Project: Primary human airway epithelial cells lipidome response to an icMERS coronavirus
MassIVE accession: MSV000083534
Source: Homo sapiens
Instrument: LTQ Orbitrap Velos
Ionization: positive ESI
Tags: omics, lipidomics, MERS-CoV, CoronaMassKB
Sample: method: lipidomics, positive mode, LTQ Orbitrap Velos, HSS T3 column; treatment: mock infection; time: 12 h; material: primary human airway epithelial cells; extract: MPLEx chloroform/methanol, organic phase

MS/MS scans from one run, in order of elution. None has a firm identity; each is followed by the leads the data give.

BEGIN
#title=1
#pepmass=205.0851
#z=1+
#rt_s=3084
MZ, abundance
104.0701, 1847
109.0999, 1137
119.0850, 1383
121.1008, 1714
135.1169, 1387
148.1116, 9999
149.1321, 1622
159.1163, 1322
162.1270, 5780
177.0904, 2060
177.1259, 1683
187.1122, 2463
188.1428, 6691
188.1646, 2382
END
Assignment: Ion formula probably C12H13O3+. This spectrum alone may not be enough to confirm it.

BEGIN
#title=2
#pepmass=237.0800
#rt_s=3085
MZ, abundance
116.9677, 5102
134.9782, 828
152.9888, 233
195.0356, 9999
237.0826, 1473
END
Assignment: Likely calcium adduct ion: CaC8H21O3S+. (p = 0.93)

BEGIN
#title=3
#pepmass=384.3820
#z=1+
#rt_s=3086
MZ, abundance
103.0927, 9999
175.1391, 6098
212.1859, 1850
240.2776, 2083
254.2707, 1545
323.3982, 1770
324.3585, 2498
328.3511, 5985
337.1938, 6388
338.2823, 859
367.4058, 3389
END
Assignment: The ion is C24H50NO2+.

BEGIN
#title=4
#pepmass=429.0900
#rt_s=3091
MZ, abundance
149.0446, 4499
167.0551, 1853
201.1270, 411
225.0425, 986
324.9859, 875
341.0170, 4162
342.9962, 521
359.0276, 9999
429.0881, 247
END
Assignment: Likely siloxane background ion. (p = 0.95)

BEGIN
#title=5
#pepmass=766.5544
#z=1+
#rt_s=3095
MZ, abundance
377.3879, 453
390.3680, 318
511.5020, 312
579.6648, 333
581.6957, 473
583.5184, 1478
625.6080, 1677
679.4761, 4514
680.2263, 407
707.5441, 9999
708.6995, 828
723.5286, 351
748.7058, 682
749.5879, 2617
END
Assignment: Ion formula probably C40H81NO10P+. Class: Glycerophospholipids. (p = 0.75).
Peak formulas, by exact mass: 583.5184: C36H72O3P+

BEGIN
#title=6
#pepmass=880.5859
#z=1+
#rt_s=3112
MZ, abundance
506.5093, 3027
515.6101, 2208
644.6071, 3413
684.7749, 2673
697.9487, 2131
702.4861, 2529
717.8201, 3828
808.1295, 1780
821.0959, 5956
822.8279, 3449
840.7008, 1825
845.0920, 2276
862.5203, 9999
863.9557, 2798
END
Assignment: Ion formula probably C45H87NO13P+. Much of the strong signal is not assigned to this ion.

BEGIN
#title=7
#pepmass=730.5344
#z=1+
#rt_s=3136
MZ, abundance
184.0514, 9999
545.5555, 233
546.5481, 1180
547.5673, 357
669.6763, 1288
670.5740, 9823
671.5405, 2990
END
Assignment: Likely formula C40H76NO8P ([M+H]+, ion C40H77NO8P+).

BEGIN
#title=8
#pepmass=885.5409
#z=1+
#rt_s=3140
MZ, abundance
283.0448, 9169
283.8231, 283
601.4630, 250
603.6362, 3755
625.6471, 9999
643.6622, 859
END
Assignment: Ion formula probably C45H83NaO13P+. A better scan would help confirm this. Much of the strong signal is not assigned to this ion.
